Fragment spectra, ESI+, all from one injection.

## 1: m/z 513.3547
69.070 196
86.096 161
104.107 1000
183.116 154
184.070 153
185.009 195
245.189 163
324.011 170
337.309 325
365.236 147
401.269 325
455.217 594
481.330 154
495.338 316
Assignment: Losses from the precursor: CH4O to 481.330. Low-mass fragments fit 104.107 C5H14NO+, 86.096 C5H12N+, 69.070 C5H9+. Often a marker: 104.107 (choline), 86.096 (leucine or isoleucine immonium); isomers are possible. No confident formula. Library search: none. Observed at 657 s.

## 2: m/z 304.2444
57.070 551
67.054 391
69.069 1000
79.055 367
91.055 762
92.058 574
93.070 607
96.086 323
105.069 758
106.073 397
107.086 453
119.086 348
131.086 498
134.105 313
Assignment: Low-mass fragments fit 93.070 C7H9+, 91.055 C7H7+, 69.069 C5H9+. Often a marker: 91.055 (benzyl or tropylium); isomers are possible. No confident formula. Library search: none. Observed at 658 s.

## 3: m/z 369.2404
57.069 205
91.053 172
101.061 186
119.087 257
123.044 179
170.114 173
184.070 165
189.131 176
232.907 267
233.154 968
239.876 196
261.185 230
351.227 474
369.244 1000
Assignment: Losses from the precursor: H2O to 351.227. Tentative formulas, best first: C17H38O6P+ 0.63; C19H33N2O5+ 0.15. If right, neutral C17H37O6P, [M+H]+. Under C17H38O6P+: fragment formulas: 351.227 C17H36O5P+, 261.185 C17H25O2+, 233.154 C15H21O2+, 123.044 C7H7O2+, 91.053 C7H7+, 57.069 C4H9+. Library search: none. Observed at 659 s.

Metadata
Source: Homo sapiens
MS platform: 6545 Q-TOF LC/MS
Dose: 5 uL injection
Method: reversed-phase LC
Data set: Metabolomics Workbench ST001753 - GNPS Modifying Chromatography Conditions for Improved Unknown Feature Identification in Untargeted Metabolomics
Tags: GNPS
